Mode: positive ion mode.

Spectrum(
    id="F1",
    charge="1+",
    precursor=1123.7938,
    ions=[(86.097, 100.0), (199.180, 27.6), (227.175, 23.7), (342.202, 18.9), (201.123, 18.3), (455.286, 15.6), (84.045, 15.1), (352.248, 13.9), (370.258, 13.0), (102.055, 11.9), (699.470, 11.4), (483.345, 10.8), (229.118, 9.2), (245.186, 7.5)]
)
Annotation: C58H107N8O13+; most likely C58H103N7O13 as [M+NH4]+. No structure assigned. RT 12.9 min.
Peak formulas, by exact mass: 84.045: C4H6NO+; 86.097: C5H12N+; 102.055: C4H8NO2+; 199.180: C11H23N2O+; 201.123: C9H17N2O3+; 229.118: C10H17N2O4+; 245.186: C12H25N2O3+; 342.202: C16H28N3O5+; 352.248: C18H32N4O3+•

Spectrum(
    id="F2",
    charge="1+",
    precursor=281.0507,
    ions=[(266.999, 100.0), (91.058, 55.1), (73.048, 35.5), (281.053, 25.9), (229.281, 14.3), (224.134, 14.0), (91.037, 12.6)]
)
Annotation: Likely siloxane background ion. RT 13.0 min.

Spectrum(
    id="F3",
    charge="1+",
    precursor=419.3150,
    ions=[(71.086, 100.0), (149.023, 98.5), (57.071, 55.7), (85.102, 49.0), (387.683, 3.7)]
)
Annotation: Small ions: 149.023 C8H5O3+, 85.102 C6H13+, 71.086 C5H11+. No confident formula. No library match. RT 13.0 min.

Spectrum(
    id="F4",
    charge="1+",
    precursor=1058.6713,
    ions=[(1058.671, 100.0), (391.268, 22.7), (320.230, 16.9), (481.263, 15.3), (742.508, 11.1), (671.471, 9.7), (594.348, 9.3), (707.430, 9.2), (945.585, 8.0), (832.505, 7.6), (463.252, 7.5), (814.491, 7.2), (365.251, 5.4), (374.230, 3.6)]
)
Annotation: C53H93N7NaO13+; most likely C53H93N7O13 as [M+Na]+. No structure assigned. Class: Peptidomimetics. RT 13.0 min.
Peak formulas, by exact mass: 320.230: C13H30N5O4+; 365.251: C14H33N6O5+; 707.430: C32H64N2NaO13+; 1058.671: precursor
Structure candidates for C53H93N7O13 [M+Na]+, most likely first: 0.30 Surfactin C, CC(C)CCCCCCCCCC1CC(O)=NC(CCC(=O)O)C(O)=NC(CC(C)C)C(O)=NC(CC(C)C)C(O)=NC(C(C)C)C(O)=NC(CC(=O)O)C(O)=NC(CC(C)C)C(O)=NC(CC(C)C)C(=O)O1; 0.10 CC(C)CCCCCCCCCCC1OC(=O)C(CC(C)C)NC(=O)C(CC(C)C)NC(=O)C(CC(=O)O)NC(=O)C(C(C)C)NC(=O)C(CC(C)C)NC(=O)C(CC(C)C)NC(=O)C(CCC(=O)O)NC1=O; 0.10 CCCCCCCCCCCCC1CC(=O)NC(CCC(=O)O)C(=O)NC(CC(C)C)C(=O)NC(CC(C)C)C(=O)NC(C(C)C)C(=O)NC(CC(=O)O)C(=O)NC(CC(C)C)C(=O)NC(CC(C)C)C(=O)O1; 0.06 CCC(C)CCCCCCCCC1CC(O)=NC(CCC(=O)O)C(O)=NC(CC(C)C)C(O)=NC(CC(C)C)C(O)=NC(C(C)C)C(O)=NC(CC(=O)O)C(O)=NC(CC(C)C)C(O)=NC(CC(C)C)C(=O)O1; 0.06 CCC(C)CCCCCCCCC1CC(=O)NC(CCC(=O)O)C(=O)NC(CC(C)C)C(=O)NC(CC(C)C)C(=O)NC(C(C)C)C(=O)NC(CC(=O)O)C(=O)NC(CC(C)C)C(=O)NC(C(C)CC)C(=O)O1; 0.38 none of these

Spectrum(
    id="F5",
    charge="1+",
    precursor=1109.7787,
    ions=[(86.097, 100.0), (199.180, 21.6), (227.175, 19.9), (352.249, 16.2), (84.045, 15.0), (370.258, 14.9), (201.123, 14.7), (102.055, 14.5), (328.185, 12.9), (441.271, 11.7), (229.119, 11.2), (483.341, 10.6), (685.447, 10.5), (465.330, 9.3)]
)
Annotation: C57H105N8O13+; most likely C57H101N7O13 as [M+NH4]+. No structure assigned. RT 13.0 min.
Peak formulas, by exact mass: 84.045: C4H6NO+; 86.097: C5H12N+; 102.055: C4H8NO2+; 199.180: C11H23N2O+; 201.123: C9H17N2O3+; 227.175: C12H23N2O2+; 229.119: C10H17N2O4+; 352.249: C20H34NO4+; 370.258: C18H34N4O4+•; 685.447: C28H61N8O11+

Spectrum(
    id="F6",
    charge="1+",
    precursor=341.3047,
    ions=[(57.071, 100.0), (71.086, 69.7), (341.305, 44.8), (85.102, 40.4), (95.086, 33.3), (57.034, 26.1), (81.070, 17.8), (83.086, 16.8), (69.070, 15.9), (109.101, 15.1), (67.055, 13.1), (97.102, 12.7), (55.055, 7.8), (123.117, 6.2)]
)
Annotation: Probably MG 18:0, C21H42O4, as [M+H-H2O]+. RT 13.0 min.
Peak formulas, by exact mass: 55.055: C4H7+; 57.034: C3H5O+; 57.071: C4H9+; 67.055: C5H7+; 69.070: C5H9+; 71.086: C5H11+; 81.070: C6H9+; 83.086: C6H11+; 85.102: C6H13+; 95.086: C7H11+; 97.102: C7H13+; 109.101: C8H13+; 123.117: C9H15+; 341.305: precursor

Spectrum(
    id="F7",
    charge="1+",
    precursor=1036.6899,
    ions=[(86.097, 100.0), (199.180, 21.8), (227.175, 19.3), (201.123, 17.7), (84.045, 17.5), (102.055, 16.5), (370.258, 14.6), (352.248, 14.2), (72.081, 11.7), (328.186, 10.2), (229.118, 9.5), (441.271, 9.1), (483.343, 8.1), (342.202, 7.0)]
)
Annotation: C53H94N7O13+; most likely C53H93N7O13 as [M+H]+. No structure assigned. Class: Peptidomimetics. RT 13.0 min.
Peak formulas, by exact mass: 72.081: C4H10N+; 84.045: C4H6NO+; 86.097: C5H12N+; 102.055: C4H8NO2+; 199.180: C11H23N2O+; 201.123: C9H17N2O3+; 227.175: C12H23N2O2+; 229.118: C10H17N2O4+; 328.186: C13H24N6O4+•; 342.202: C16H28N3O5+; 352.248: C18H32N4O3+•; 483.343: C26H47N2O6+
Structure candidates for C53H93N7O13 [M+H]+, most likely first: 0.30 Surfactin C, CC(C)CCCCCCCCCC1CC(O)=NC(CCC(=O)O)C(O)=NC(CC(C)C)C(O)=NC(CC(C)C)C(O)=NC(C(C)C)C(O)=NC(CC(=O)O)C(O)=NC(CC(C)C)C(O)=NC(CC(C)C)C(=O)O1; 0.15 CCCCCCCCCCCCC1CC(=O)NC(CCC(=O)O)C(=O)NC(CC(C)C)C(=O)NC(CC(C)C)C(=O)NC(C(C)C)C(=O)NC(CC(=O)O)C(=O)NC(CC(C)C)C(=O)NC(CC(C)C)C(=O)O1; 0.07 CC(C)CCCCCCCCCCC1OC(=O)C(CC(C)C)NC(=O)C(CC(C)C)NC(=O)C(CC(=O)O)NC(=O)C(C(C)C)NC(=O)C(CC(C)C)NC(=O)C(CC(C)C)NC(=O)C(CCC(=O)O)NC1=O; 0.06 CCC(C)CCCCCCCCC1CC(O)=NC(CCC(=O)O)C(O)=NC(CC(C)C)C(O)=NC(CC(C)C)C(O)=NC(C(C)C)C(O)=NC(CC(=O)O)C(O)=NC(CC(C)C)C(O)=NC(CC(C)C)C(=O)O1; 0.05 CCC(C)CCCCCCCCC1CC(=O)NC(CCC(=O)O)C(=O)NC(CC(C)C)C(=O)NC(CC(C)C)C(=O)NC(C(C)C)C(=O)NC(CC(=O)O)C(=O)NC(CC(C)C)C(=O)NC(C(C)CC)C(=O)O1; 0.37 none of these

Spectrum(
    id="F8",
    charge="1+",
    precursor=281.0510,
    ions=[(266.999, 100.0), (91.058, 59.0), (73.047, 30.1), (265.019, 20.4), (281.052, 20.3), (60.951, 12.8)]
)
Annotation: Likely siloxane background ion. RT 13.0 min.

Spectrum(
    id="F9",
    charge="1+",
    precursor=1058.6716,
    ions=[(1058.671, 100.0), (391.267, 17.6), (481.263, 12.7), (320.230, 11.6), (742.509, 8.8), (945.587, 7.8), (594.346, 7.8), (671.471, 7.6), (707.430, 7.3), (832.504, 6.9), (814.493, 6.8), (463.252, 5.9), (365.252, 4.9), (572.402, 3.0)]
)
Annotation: C53H93N7NaO13+; most likely C53H93N7O13 as [M+Na]+. No structure assigned. RT 13.1 min.
Peak formulas, by exact mass: 320.230: C13H30N5O4+; 391.267: C16H35N6O5+; 707.430: C32H64N2NaO13+; 1058.671: precursor
Structure candidates for C53H93N7O13 [M+Na]+, most likely first: 0.30 Surfactin C, CC(C)CCCCCCCCCC1CC(O)=NC(CCC(=O)O)C(O)=NC(CC(C)C)C(O)=NC(CC(C)C)C(O)=NC(C(C)C)C(O)=NC(CC(=O)O)C(O)=NC(CC(C)C)C(O)=NC(CC(C)C)C(=O)O1; 0.10 CC(C)CCCCCCCCCCC1OC(=O)C(CC(C)C)NC(=O)C(CC(C)C)NC(=O)C(CC(=O)O)NC(=O)C(C(C)C)NC(=O)C(CC(C)C)NC(=O)C(CC(C)C)NC(=O)C(CCC(=O)O)NC1=O; 0.10 CCCCCCCCCCCCC1CC(=O)NC(CCC(=O)O)C(=O)NC(CC(C)C)C(=O)NC(CC(C)C)C(=O)NC(C(C)C)C(=O)NC(CC(=O)O)C(=O)NC(CC(C)C)C(=O)NC(CC(C)C)C(=O)O1; 0.06 CCC(C)CCCCCCCCC1CC(O)=NC(CCC(=O)O)C(O)=NC(CC(C)C)C(O)=NC(CC(C)C)C(O)=NC(C(C)C)C(O)=NC(CC(=O)O)C(O)=NC(CC(C)C)C(O)=NC(CC(C)C)C(=O)O1; 0.06 CCC(C)CCCCCCCCC1CC(=O)NC(CCC(=O)O)C(=O)NC(CC(C)C)C(=O)NC(CC(C)C)C(=O)NC(C(C)C)C(=O)NC(CC(=O)O)C(=O)NC(CC(C)C)C(=O)NC(C(C)CC)C(=O)O1; 0.38 none of these

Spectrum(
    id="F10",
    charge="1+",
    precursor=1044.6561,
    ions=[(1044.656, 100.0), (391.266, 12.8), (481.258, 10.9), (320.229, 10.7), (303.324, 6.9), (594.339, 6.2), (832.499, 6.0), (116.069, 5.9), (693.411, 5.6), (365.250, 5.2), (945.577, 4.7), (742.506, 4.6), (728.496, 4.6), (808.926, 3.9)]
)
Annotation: C52H91N7NaO13+; most likely C52H91N7O13 as [M+Na]+. No structure assigned. Class: Peptidomimetics. RT 13.1 min.
Peak formulas, by exact mass: 303.324: C15H39N6+; 320.229: C13H30N5O4+; 391.266: C14H36N6NaO5+; 693.411: C38H58N2NaO8+; 945.577: C48H82N4NaO13+; 1044.656: precursor
Structure candidates for C52H91N7O13 [M+Na]+, most likely first: 0.30 CC(C)CCCCCCCCCC1CC(=O)NC(CCC(=O)O)C(=O)NC(CC(C)C)C(=O)NC(CC(C)C)C(=O)NC(C(C)C)C(=O)NC(CC(=O)O)C(=O)NC(CC(C)C)C(=O)NC(C(C)C)C(=O)O1; 0.11 CCC(C)CCCCCCCCC1CC(=O)NC(CCC(=O)O)C(=O)NC(CC(C)C)C(=O)NC(CC(C)C)C(=O)NC(C(C)C)C(=O)NC(CC(=O)O)C(=O)NC(CC(C)C)C(=O)NC(C(C)C)C(=O)O1; 0.59 none of these

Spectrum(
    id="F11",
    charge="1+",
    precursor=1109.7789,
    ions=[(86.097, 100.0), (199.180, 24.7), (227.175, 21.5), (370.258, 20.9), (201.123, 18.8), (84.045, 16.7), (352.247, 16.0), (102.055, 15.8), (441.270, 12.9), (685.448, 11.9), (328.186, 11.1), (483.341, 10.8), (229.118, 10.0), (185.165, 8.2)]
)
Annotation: C57H105N8O13+; most likely C57H101N7O13 as [M+NH4]+. No structure assigned. RT 13.1 min.
Peak formulas, by exact mass: 84.045: C4H6NO+; 86.097: C5H12N+; 102.055: C4H8NO2+; 185.165: C10H21N2O+; 199.180: C11H23N2O+; 201.123: C9H17N2O3+; 227.175: C12H23N2O2+; 229.118: C10H17N2O4+; 328.186: C13H24N6O4+•; 370.258: C18H34N4O4+•; 441.270: C20H41O10+

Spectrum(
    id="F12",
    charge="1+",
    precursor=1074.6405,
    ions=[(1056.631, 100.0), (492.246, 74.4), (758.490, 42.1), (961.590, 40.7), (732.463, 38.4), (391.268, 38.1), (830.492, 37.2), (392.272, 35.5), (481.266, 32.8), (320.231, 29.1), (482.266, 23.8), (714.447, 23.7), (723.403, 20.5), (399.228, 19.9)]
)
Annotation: Mass differences fit H2O to 1056.631. No confident formula. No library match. RT 13.1 min.

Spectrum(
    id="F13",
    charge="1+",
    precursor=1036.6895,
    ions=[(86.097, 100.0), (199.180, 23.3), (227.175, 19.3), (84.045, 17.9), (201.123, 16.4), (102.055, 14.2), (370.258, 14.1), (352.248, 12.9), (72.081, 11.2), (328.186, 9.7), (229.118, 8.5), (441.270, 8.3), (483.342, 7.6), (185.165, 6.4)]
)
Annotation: C53H94N7O13+; most likely C53H93N7O13 as [M+H]+. No structure assigned. Class: Peptidomimetics. RT 13.1 min.
Peak formulas, by exact mass: 72.081: C4H10N+; 84.045: C4H6NO+; 86.097: C5H12N+; 102.055: C4H8NO2+; 185.165: C10H21N2O+; 199.180: C11H23N2O+; 201.123: C9H17N2O3+; 227.175: C12H23N2O2+; 229.118: C10H17N2O4+; 370.258: C18H34N4O4+•; 441.270: C20H41O10+
Structure candidates for C53H93N7O13 [M+H]+, most likely first: 0.30 Surfactin C, CC(C)CCCCCCCCCC1CC(O)=NC(CCC(=O)O)C(O)=NC(CC(C)C)C(O)=NC(CC(C)C)C(O)=NC(C(C)C)C(O)=NC(CC(=O)O)C(O)=NC(CC(C)C)C(O)=NC(CC(C)C)C(=O)O1; 0.15 CCCCCCCCCCCCC1CC(=O)NC(CCC(=O)O)C(=O)NC(CC(C)C)C(=O)NC(CC(C)C)C(=O)NC(C(C)C)C(=O)NC(CC(=O)O)C(=O)NC(CC(C)C)C(=O)NC(CC(C)C)C(=O)O1; 0.07 CC(C)CCCCCCCCCCC1OC(=O)C(CC(C)C)NC(=O)C(CC(C)C)NC(=O)C(CC(=O)O)NC(=O)C(C(C)C)NC(=O)C(CC(C)C)NC(=O)C(CC(C)C)NC(=O)C(CCC(=O)O)NC1=O; 0.06 CCC(C)CCCCCCCCC1CC(O)=NC(CCC(=O)O)C(O)=NC(CC(C)C)C(O)=NC(CC(C)C)C(O)=NC(C(C)C)C(O)=NC(CC(=O)O)C(O)=NC(CC(C)C)C(O)=NC(CC(C)C)C(=O)O1; 0.05 CCC(C)CCCCCCCCC1CC(=O)NC(CCC(=O)O)C(=O)NC(CC(C)C)C(=O)NC(CC(C)C)C(=O)NC(C(C)C)C(=O)NC(CC(=O)O)C(=O)NC(CC(C)C)C(=O)NC(C(C)CC)C(=O)O1; 0.37 none of these

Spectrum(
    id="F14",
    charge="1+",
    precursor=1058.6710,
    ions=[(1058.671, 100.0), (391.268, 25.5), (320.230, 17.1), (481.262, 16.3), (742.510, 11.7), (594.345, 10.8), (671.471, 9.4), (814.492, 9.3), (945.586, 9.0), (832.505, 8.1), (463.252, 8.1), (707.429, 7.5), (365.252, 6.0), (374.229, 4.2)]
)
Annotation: C53H93N7NaO13+; most likely C53H93N7O13 as [M+Na]+. No structure assigned. Class: Peptidomimetics. RT 13.2 min.
Peak formulas, by exact mass: 320.230: C13H30N5O4+; 365.252: C14H33N6O5+; 1058.671: precursor
Structure candidates for C53H93N7O13 [M+Na]+, most likely first: 0.30 Surfactin C, CC(C)CCCCCCCCCC1CC(O)=NC(CCC(=O)O)C(O)=NC(CC(C)C)C(O)=NC(CC(C)C)C(O)=NC(C(C)C)C(O)=NC(CC(=O)O)C(O)=NC(CC(C)C)C(O)=NC(CC(C)C)C(=O)O1; 0.10 CC(C)CCCCCCCCCCC1OC(=O)C(CC(C)C)NC(=O)C(CC(C)C)NC(=O)C(CC(=O)O)NC(=O)C(C(C)C)NC(=O)C(CC(C)C)NC(=O)C(CC(C)C)NC(=O)C(CCC(=O)O)NC1=O; 0.10 CCCCCCCCCCCCC1CC(=O)NC(CCC(=O)O)C(=O)NC(CC(C)C)C(=O)NC(CC(C)C)C(=O)NC(C(C)C)C(=O)NC(CC(=O)O)C(=O)NC(CC(C)C)C(=O)NC(CC(C)C)C(=O)O1; 0.06 CCC(C)CCCCCCCCC1CC(O)=NC(CCC(=O)O)C(O)=NC(CC(C)C)C(O)=NC(CC(C)C)C(O)=NC(C(C)C)C(O)=NC(CC(=O)O)C(O)=NC(CC(C)C)C(O)=NC(CC(C)C)C(=O)O1; 0.06 CCC(C)CCCCCCCCC1CC(=O)NC(CCC(=O)O)C(=O)NC(CC(C)C)C(=O)NC(CC(C)C)C(=O)NC(C(C)C)C(=O)NC(CC(=O)O)C(=O)NC(CC(C)C)C(=O)NC(C(C)CC)C(=O)O1; 0.38 none of these

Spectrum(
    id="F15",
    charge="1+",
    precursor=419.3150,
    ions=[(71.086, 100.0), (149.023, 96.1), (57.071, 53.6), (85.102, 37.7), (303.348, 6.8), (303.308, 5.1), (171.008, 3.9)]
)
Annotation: Small ions: 149.023 C8H5O3+, 85.102 C6H13+, 71.086 C5H11+. No confident formula. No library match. RT 13.2 min.

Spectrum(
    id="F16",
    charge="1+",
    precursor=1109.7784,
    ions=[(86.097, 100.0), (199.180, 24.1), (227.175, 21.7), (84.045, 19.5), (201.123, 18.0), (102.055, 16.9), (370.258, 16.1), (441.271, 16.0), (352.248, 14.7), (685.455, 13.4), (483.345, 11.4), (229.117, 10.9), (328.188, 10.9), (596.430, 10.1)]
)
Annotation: C57H105N8O13+; most likely C57H101N7O13 as [M+NH4]+. No structure assigned. Class: Peptidomimetics. RT 13.2 min.
Peak formulas, by exact mass: 84.045: C4H6NO+; 86.097: C5H12N+; 102.055: C4H8NO2+; 199.180: C11H23N2O+; 201.123: C9H17N2O3+; 227.175: C12H23N2O2+; 352.248: C20H34NO4+

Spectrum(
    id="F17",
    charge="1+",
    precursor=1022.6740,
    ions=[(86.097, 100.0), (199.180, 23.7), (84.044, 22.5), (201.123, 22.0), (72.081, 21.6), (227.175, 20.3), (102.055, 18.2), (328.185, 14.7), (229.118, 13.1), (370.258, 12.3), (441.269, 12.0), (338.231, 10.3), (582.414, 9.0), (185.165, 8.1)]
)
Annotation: C52H92N7O13+; most likely C52H91N7O13 as [M+H]+. No structure assigned. Class: Peptidomimetics. RT 13.2 min.
Peak formulas, by exact mass: 72.081: C4H10N+; 84.044: C4H6NO+; 86.097: C5H12N+; 102.055: C4H8NO2+; 185.165: C10H21N2O+; 199.180: C11H23N2O+; 201.123: C9H17N2O3+; 229.118: C8H15N5O3+•; 338.231: C15H28N7O2+; 370.258: C18H34N4O4+•; 441.269: C20H41O10+
Structure candidates for C52H91N7O13 [M+H]+, most likely first: 0.30 Surfactin B, CC(C)CCCCCCCCC1CC(=O)NC(CCC(=O)O)C(=O)NC(CC(C)C)C(=O)NC(CC(C)C)C(=O)NC(C(C)C)C(=O)NC(CC(=O)O)C(=O)NC(CC(C)C)C(=O)NC(CC(C)C)C(=O)O1; 0.13 CCC(C)CCCCCCCC1CC(=O)NC(CCC(=O)O)C(=O)NC(CC(C)C)C(=O)NC(CC(C)C)C(=O)NC(C(C)C)C(=O)NC(CC(=O)O)C(=O)NC(CC(C)C)C(=O)NC(CC(C)C)C(=O)O1; 0.12 CCC(C)C1NC(=O)C(CC(C)C)NC(=O)C(CC(=O)O)NC(=O)C(C(C)C)NC(=O)C(CC(C)C)NC(=O)C(CC(C)C)NC(=O)C(CCC(=O)O)NC(=O)CC(CCCCCCCCC(C)C)OC1=O; 0.10 Surfactin, CCCCCCCCCCCC1CC(=O)NC(CCC(=O)O)C(=O)NC(CC(C)C)C(=O)NC(CC(C)C)C(=O)NC(C(C)C)C(=O)NC(CC(=O)O)C(=O)NC(CC(C)C)C(=O)NC(CC(C)C)C(=O)O1; 0.35 none of these

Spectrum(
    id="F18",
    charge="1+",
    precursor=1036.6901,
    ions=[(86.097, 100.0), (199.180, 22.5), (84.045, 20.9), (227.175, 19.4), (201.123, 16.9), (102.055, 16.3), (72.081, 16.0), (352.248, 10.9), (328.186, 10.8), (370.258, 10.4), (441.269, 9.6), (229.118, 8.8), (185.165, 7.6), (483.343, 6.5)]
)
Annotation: C53H94N7O13+; most likely C53H93N7O13 as [M+H]+. No structure assigned. Class: Peptidomimetics. RT 13.2 min.
Peak formulas, by exact mass: 72.081: C4H10N+; 84.045: C4H6NO+; 86.097: C5H12N+; 102.055: C4H8NO2+; 185.165: C10H21N2O+; 199.180: C11H23N2O+; 201.123: C9H17N2O3+; 227.175: C12H23N2O2+; 229.118: C10H17N2O4+; 328.186: C13H24N6O4+•
Structure candidates for C53H93N7O13 [M+H]+, most likely first: 0.30 Surfactin C, CC(C)CCCCCCCCCC1CC(O)=NC(CCC(=O)O)C(O)=NC(CC(C)C)C(O)=NC(CC(C)C)C(O)=NC(C(C)C)C(O)=NC(CC(=O)O)C(O)=NC(CC(C)C)C(O)=NC(CC(C)C)C(=O)O1; 0.15 CCCCCCCCCCCCC1CC(=O)NC(CCC(=O)O)C(=O)NC(CC(C)C)C(=O)NC(CC(C)C)C(=O)NC(C(C)C)C(=O)NC(CC(=O)O)C(=O)NC(CC(C)C)C(=O)NC(CC(C)C)C(=O)O1; 0.07 CC(C)CCCCCCCCCCC1OC(=O)C(CC(C)C)NC(=O)C(CC(C)C)NC(=O)C(CC(=O)O)NC(=O)C(C(C)C)NC(=O)C(CC(C)C)NC(=O)C(CC(C)C)NC(=O)C(CCC(=O)O)NC1=O; 0.06 CCC(C)CCCCCCCCC1CC(O)=NC(CCC(=O)O)C(O)=NC(CC(C)C)C(O)=NC(CC(C)C)C(O)=NC(C(C)C)C(O)=NC(CC(=O)O)C(O)=NC(CC(C)C)C(O)=NC(CC(C)C)C(=O)O1; 0.05 CCC(C)CCCCCCCCC1CC(=O)NC(CCC(=O)O)C(=O)NC(CC(C)C)C(=O)NC(CC(C)C)C(=O)NC(C(C)C)C(=O)NC(CC(=O)O)C(=O)NC(CC(C)C)C(=O)NC(C(C)CC)C(=O)O1; 0.37 none of these

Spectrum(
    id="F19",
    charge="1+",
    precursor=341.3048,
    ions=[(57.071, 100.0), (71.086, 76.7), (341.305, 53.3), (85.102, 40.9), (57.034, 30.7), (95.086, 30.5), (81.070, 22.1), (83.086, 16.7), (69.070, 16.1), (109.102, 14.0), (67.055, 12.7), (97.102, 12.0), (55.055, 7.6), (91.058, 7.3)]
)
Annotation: Probably MG 18:0, C21H42O4, as [M+H-H2O]+. RT 13.2 min.
Peak formulas, by exact mass: 55.055: C4H7+; 57.034: C3H5O+; 57.071: C4H9+; 67.055: C5H7+; 69.070: C5H9+; 71.086: C5H11+; 81.070: C6H9+; 83.086: C6H11+; 85.102: C6H13+; 95.086: C7H11+; 97.102: C7H13+; 109.102: C8H13+; 341.305: precursor

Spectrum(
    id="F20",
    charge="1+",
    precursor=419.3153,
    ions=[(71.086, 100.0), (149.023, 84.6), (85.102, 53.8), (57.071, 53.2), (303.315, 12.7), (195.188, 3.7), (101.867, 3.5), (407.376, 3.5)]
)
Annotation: Ranked ion formulas (unconfirmed): C26H43O4+ 0.82. Top candidate: [M+H]+ of C26H42O4. If C26H43O4+: main product ions: 149.023 C8H5O3+, 85.102 C6H13+, 71.086 C5H11+, 57.071 C4H9+. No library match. RT 13.2 min.

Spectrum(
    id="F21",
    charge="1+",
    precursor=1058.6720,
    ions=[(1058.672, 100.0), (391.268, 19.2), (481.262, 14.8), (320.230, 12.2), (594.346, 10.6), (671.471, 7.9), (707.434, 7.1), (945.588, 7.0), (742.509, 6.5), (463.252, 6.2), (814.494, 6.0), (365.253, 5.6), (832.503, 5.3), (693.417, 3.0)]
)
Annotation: C53H93N7NaO13+; most likely C53H93N7O13 as [M+Na]+. No structure assigned. Class: Peptidomimetics. RT 13.2 min.
Peak formulas, by exact mass: 320.230: C13H30N5O4+; 945.588: C47H82N6NaO12+; 1058.672: precursor
Structure candidates for C53H93N7O13 [M+Na]+, most likely first: 0.30 Surfactin C, CC(C)CCCCCCCCCC1CC(O)=NC(CCC(=O)O)C(O)=NC(CC(C)C)C(O)=NC(CC(C)C)C(O)=NC(C(C)C)C(O)=NC(CC(=O)O)C(O)=NC(CC(C)C)C(O)=NC(CC(C)C)C(=O)O1; 0.10 CC(C)CCCCCCCCCCC1OC(=O)C(CC(C)C)NC(=O)C(CC(C)C)NC(=O)C(CC(=O)O)NC(=O)C(C(C)C)NC(=O)C(CC(C)C)NC(=O)C(CC(C)C)NC(=O)C(CCC(=O)O)NC1=O; 0.10 CCCCCCCCCCCCC1CC(=O)NC(CCC(=O)O)C(=O)NC(CC(C)C)C(=O)NC(CC(C)C)C(=O)NC(C(C)C)C(=O)NC(CC(=O)O)C(=O)NC(CC(C)C)C(=O)NC(CC(C)C)C(=O)O1; 0.06 CCC(C)CCCCCCCCC1CC(O)=NC(CCC(=O)O)C(O)=NC(CC(C)C)C(O)=NC(CC(C)C)C(O)=NC(C(C)C)C(O)=NC(CC(=O)O)C(O)=NC(CC(C)C)C(O)=NC(CC(C)C)C(=O)O1; 0.06 CCC(C)CCCCCCCCC1CC(=O)NC(CCC(=O)O)C(=O)NC(CC(C)C)C(=O)NC(CC(C)C)C(=O)NC(C(C)C)C(=O)NC(CC(=O)O)C(=O)NC(CC(C)C)C(=O)NC(C(C)CC)C(=O)O1; 0.38 none of these

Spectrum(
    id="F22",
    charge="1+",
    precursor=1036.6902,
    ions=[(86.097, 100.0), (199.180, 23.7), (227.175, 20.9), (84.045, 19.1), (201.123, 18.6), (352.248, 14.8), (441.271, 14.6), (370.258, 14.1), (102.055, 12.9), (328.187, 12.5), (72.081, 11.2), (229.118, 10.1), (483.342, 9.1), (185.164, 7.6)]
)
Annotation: C53H94N7O13+; most likely C53H93N7O13 as [M+H]+. No structure assigned. Class: Peptidomimetics. RT 13.3 min.
Peak formulas, by exact mass: 72.081: C4H10N+; 84.045: C4H6NO+; 86.097: C5H12N+; 102.055: C4H8NO2+; 199.180: C11H23N2O+; 201.123: C9H17N2O3+; 227.175: C12H23N2O2+; 229.118: C10H17N2O4+; 328.187: C15H26N3O5+; 352.248: C18H32N4O3+•
Structure candidates for C53H93N7O13 [M+H]+, most likely first: 0.30 Surfactin C, CC(C)CCCCCCCCCC1CC(O)=NC(CCC(=O)O)C(O)=NC(CC(C)C)C(O)=NC(CC(C)C)C(O)=NC(C(C)C)C(O)=NC(CC(=O)O)C(O)=NC(CC(C)C)C(O)=NC(CC(C)C)C(=O)O1; 0.15 CCCCCCCCCCCCC1CC(=O)NC(CCC(=O)O)C(=O)NC(CC(C)C)C(=O)NC(CC(C)C)C(=O)NC(C(C)C)C(=O)NC(CC(=O)O)C(=O)NC(CC(C)C)C(=O)NC(CC(C)C)C(=O)O1; 0.07 CC(C)CCCCCCCCCCC1OC(=O)C(CC(C)C)NC(=O)C(CC(C)C)NC(=O)C(CC(=O)O)NC(=O)C(C(C)C)NC(=O)C(CC(C)C)NC(=O)C(CC(C)C)NC(=O)C(CCC(=O)O)NC1=O; 0.06 CCC(C)CCCCCCCCC1CC(O)=NC(CCC(=O)O)C(O)=NC(CC(C)C)C(O)=NC(CC(C)C)C(O)=NC(C(C)C)C(O)=NC(CC(=O)O)C(O)=NC(CC(C)C)C(O)=NC(CC(C)C)C(=O)O1; 0.05 CCC(C)CCCCCCCCC1CC(=O)NC(CCC(=O)O)C(=O)NC(CC(C)C)C(=O)NC(CC(C)C)C(=O)NC(C(C)C)C(=O)NC(CC(=O)O)C(=O)NC(CC(C)C)C(=O)NC(C(C)CC)C(=O)O1; 0.37 none of these

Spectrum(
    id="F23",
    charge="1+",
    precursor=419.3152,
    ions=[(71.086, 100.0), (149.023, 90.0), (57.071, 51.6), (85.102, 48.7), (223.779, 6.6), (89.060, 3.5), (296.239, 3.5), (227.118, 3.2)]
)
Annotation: Small ions: 85.102 C6H13+, 71.086 C5H11+. No confident formula. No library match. RT 13.3 min.

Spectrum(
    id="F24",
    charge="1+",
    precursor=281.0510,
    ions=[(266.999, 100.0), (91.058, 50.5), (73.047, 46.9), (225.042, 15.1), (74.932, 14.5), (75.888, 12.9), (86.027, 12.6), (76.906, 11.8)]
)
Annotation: Likely siloxane background ion. RT 13.3 min.

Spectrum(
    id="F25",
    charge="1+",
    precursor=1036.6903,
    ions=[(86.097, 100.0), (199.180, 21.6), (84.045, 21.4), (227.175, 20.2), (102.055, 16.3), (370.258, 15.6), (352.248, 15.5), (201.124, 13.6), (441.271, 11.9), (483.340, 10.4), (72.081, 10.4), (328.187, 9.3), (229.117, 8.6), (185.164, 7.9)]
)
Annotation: C53H94N7O13+; most likely C53H93N7O13 as [M+H]+. No structure assigned. Class: Peptidomimetics. RT 13.4 min.
Peak formulas, by exact mass: 72.081: C4H10N+; 84.045: C4H6NO+; 86.097: C5H12N+; 102.055: C4H8NO2+; 185.164: C10H21N2O+; 199.180: C11H23N2O+; 201.124: C9H17N2O3+; 227.175: C12H23N2O2+; 328.187: C15H26N3O5+; 352.248: C18H32N4O3+•; 483.340: C21H47N4O8+
Structure candidates for C53H93N7O13 [M+H]+, most likely first: 0.30 Surfactin C, CC(C)CCCCCCCCCC1CC(O)=NC(CCC(=O)O)C(O)=NC(CC(C)C)C(O)=NC(CC(C)C)C(O)=NC(C(C)C)C(O)=NC(CC(=O)O)C(O)=NC(CC(C)C)C(O)=NC(CC(C)C)C(=O)O1; 0.15 CCCCCCCCCCCCC1CC(=O)NC(CCC(=O)O)C(=O)NC(CC(C)C)C(=O)NC(CC(C)C)C(=O)NC(C(C)C)C(=O)NC(CC(=O)O)C(=O)NC(CC(C)C)C(=O)NC(CC(C)C)C(=O)O1; 0.07 CC(C)CCCCCCCCCCC1OC(=O)C(CC(C)C)NC(=O)C(CC(C)C)NC(=O)C(CC(=O)O)NC(=O)C(C(C)C)NC(=O)C(CC(C)C)NC(=O)C(CC(C)C)NC(=O)C(CCC(=O)O)NC1=O; 0.06 CCC(C)CCCCCCCCC1CC(O)=NC(CCC(=O)O)C(O)=NC(CC(C)C)C(O)=NC(CC(C)C)C(O)=NC(C(C)C)C(O)=NC(CC(=O)O)C(O)=NC(CC(C)C)C(O)=NC(CC(C)C)C(=O)O1; 0.05 CCC(C)CCCCCCCCC1CC(=O)NC(CCC(=O)O)C(=O)NC(CC(C)C)C(=O)NC(CC(C)C)C(=O)NC(C(C)C)C(=O)NC(CC(=O)O)C(=O)NC(CC(C)C)C(=O)NC(C(C)CC)C(=O)O1; 0.37 none of these

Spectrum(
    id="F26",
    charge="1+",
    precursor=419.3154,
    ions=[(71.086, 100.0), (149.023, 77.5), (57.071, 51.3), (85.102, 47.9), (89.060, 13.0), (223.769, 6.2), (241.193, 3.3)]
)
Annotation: Small ions: 149.023 C8H5O3+, 89.060 C4H9O2+, 85.102 C6H13+, 71.086 C5H11+. No confident formula. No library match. RT 13.4 min.

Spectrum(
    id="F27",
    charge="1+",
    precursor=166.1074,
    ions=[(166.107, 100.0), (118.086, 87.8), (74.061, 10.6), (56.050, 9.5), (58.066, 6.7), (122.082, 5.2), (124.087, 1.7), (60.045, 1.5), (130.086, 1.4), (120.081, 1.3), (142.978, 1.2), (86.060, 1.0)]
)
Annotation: [M+H]+ of C6H15NO4; best candidate, uncertain: 2-hydroxy-N,N-bis(2-hydroxyethyl)ethanamine oxide, [O-][N+](CCO)(CCO)CCO. RT 13.5 min.
Peak formulas, by exact mass: 56.050: C3H6N+; 58.066: C3H8N+; 74.061: C3H8NO+; 118.086: C5H12NO2+; 122.082: C4H12NO3+; 166.107: precursor
Structure candidates for C6H15NO4 [M+H]+, most likely first: 0.63 2-hydroxy-N,N-bis(2-hydroxyethyl)ethanamine oxide, [O-][N+](CCO)(CCO)CCO; 0.37 none of these

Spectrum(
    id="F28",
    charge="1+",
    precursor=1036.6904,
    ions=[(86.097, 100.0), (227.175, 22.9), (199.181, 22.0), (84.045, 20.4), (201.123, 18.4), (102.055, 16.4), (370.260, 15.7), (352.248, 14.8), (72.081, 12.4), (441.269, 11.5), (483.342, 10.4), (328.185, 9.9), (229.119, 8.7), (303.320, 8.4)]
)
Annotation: C53H94N7O13+; most likely C53H93N7O13 as [M+H]+. No structure assigned. Class: Peptidomimetics. RT 13.5 min.
Peak formulas, by exact mass: 72.081: C4H10N+; 84.045: C4H6NO+; 86.097: C5H12N+; 102.055: C4H8NO2+; 199.181: C11H23N2O+; 201.123: C9H17N2O3+; 227.175: C12H23N2O2+; 229.119: C10H17N2O4+; 352.248: C18H32N4O3+•
Structure candidates for C53H93N7O13 [M+H]+, most likely first: 0.30 Surfactin C, CC(C)CCCCCCCCCC1CC(O)=NC(CCC(=O)O)C(O)=NC(CC(C)C)C(O)=NC(CC(C)C)C(O)=NC(C(C)C)C(O)=NC(CC(=O)O)C(O)=NC(CC(C)C)C(O)=NC(CC(C)C)C(=O)O1; 0.15 CCCCCCCCCCCCC1CC(=O)NC(CCC(=O)O)C(=O)NC(CC(C)C)C(=O)NC(CC(C)C)C(=O)NC(C(C)C)C(=O)NC(CC(=O)O)C(=O)NC(CC(C)C)C(=O)NC(CC(C)C)C(=O)O1; 0.07 CC(C)CCCCCCCCCCC1OC(=O)C(CC(C)C)NC(=O)C(CC(C)C)NC(=O)C(CC(=O)O)NC(=O)C(C(C)C)NC(=O)C(CC(C)C)NC(=O)C(CC(C)C)NC(=O)C(CCC(=O)O)NC1=O; 0.06 CCC(C)CCCCCCCCC1CC(O)=NC(CCC(=O)O)C(O)=NC(CC(C)C)C(O)=NC(CC(C)C)C(O)=NC(C(C)C)C(O)=NC(CC(=O)O)C(O)=NC(CC(C)C)C(O)=NC(CC(C)C)C(=O)O1; 0.05 CCC(C)CCCCCCCCC1CC(=O)NC(CCC(=O)O)C(=O)NC(CC(C)C)C(=O)NC(CC(C)C)C(=O)NC(C(C)C)C(=O)NC(CC(=O)O)C(=O)NC(CC(C)C)C(=O)NC(C(C)CC)C(=O)O1; 0.37 none of these

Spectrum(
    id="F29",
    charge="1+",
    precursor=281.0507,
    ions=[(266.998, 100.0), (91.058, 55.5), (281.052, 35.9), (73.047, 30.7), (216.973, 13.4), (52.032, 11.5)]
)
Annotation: Likely siloxane background ion. A better scan would help confirm this. RT 13.5 min.

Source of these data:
Organism or sample type: Bacillus subtilis and Botrytis cinerea
Acquired on: Q Exactive HF
Run details: treatment: co-culture; method: native metabolomics, Q Exactive HF
Project: 20220712- Native metabolomics
Tags: Interaction, soil, antagonism
